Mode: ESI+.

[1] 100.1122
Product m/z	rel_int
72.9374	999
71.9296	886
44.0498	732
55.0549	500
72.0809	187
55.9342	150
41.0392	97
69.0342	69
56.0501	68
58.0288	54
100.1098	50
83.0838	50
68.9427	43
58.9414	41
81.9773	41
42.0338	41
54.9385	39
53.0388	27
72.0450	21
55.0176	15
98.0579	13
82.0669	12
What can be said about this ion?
Likely formula C6H13N ([M+H]+, ion C6H14N+). Much of the strong signal is not assigned to this ion.

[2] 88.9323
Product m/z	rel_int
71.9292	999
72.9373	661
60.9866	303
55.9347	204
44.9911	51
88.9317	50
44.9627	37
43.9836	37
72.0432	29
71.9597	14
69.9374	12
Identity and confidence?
Likely inorganic or metal-containing ion. (p = 0.80).

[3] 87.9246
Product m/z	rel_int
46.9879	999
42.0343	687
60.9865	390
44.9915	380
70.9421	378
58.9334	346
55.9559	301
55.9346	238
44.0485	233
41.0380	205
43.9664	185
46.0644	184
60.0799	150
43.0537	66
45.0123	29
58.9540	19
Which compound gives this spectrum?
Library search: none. Formula: undetermined.

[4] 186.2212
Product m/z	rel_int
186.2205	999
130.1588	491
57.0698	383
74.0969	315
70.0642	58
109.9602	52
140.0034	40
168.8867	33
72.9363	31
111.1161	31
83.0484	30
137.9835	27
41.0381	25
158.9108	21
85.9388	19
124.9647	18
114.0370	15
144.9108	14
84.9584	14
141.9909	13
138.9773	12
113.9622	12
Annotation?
Tentative composition C12H28N+. The call may need more than this one scan. (p = 0.71).
Peaks:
186.2205 precursor
130.1588 C8H20N+ loss of C4H8
74.0969 C4H12N+ loss of C8H16
57.0698 C4H9+ loss of C8H19N
41.0381 C3H5+ loss of C9H23N

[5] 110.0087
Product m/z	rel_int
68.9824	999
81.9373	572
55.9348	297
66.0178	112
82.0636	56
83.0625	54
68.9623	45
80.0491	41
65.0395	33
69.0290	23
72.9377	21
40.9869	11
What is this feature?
Likely inorganic or metal-containing ion. (p = 0.80).

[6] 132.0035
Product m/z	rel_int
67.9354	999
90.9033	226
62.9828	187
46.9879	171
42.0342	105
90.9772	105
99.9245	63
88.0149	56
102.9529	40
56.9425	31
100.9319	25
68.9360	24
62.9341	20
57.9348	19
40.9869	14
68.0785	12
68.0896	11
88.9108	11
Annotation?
Likely inorganic or metal-containing ion. (p = 0.80).

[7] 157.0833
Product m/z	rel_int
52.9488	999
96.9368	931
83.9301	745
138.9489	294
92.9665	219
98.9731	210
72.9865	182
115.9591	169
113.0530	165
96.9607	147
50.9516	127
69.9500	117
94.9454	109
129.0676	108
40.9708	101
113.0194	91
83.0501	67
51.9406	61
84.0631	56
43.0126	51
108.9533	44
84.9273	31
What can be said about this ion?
Likely inorganic or metal-containing ion. (p = 0.80).

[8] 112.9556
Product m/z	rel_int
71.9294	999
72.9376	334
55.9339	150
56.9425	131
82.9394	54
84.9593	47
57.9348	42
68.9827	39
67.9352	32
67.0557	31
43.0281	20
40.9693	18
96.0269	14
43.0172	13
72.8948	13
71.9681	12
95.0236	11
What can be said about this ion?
Likely inorganic or metal-containing ion. (p = 0.80).

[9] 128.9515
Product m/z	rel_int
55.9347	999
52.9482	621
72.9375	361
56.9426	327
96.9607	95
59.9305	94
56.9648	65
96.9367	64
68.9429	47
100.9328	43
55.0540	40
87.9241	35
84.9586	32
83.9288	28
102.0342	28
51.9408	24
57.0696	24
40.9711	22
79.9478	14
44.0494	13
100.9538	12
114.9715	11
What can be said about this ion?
Likely inorganic or metal-containing ion. (p = 0.80).

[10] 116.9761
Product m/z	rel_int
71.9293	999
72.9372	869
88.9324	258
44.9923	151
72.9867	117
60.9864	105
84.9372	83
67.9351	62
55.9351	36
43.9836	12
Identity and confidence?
Likely inorganic or metal-containing ion. (p = 0.80).

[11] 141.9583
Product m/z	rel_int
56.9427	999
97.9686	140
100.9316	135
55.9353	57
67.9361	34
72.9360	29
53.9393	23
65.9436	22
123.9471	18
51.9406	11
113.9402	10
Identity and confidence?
Likely inorganic or metal-containing ion. (p = 0.80).

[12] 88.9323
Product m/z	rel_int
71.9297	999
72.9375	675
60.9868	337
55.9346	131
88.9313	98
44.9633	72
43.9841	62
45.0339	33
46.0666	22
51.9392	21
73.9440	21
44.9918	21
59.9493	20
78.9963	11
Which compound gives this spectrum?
Likely inorganic or metal-containing ion. (p = 0.80).

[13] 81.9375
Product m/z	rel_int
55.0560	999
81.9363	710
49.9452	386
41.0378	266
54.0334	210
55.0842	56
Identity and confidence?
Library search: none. Formula: undetermined.

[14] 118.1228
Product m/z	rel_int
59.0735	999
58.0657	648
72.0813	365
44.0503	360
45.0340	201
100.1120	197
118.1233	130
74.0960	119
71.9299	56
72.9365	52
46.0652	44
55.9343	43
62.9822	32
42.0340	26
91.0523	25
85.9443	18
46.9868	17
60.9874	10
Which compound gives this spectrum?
[M+H]+ of C6H15NO, probably N,N-Diethylethanolamine, CCN(CC)CCO. Likely class: Organonitrogen compounds. (p = 0.80).
Peaks:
118.1233 precursor
100.1120 C6H14N+ loss of H2O
74.0960 C4H12N+ loss of C2H4O
72.0813 C4H10N+ loss of C2H6O
58.0657 C3H8N+ loss of C3H8O
46.0652 C2H8N+ loss of C4H8O
45.0340 C2H5O+ loss of C4H11N
44.0503 C2H6N+ loss of C4H10O
Ranked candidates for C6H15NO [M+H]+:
N,N-Diethylethanolamine, CCN(CC)CCO: 0.80
something else: 0.20

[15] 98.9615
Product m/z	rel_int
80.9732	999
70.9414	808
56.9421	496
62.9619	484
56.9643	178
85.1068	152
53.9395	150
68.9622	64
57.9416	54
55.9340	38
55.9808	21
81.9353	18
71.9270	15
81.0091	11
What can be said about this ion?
Likely inorganic or metal-containing ion. (p = 0.80).

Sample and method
Organism: Homo sapiens
MS platform: 6545 Q-TOF LC/MS
Dataset: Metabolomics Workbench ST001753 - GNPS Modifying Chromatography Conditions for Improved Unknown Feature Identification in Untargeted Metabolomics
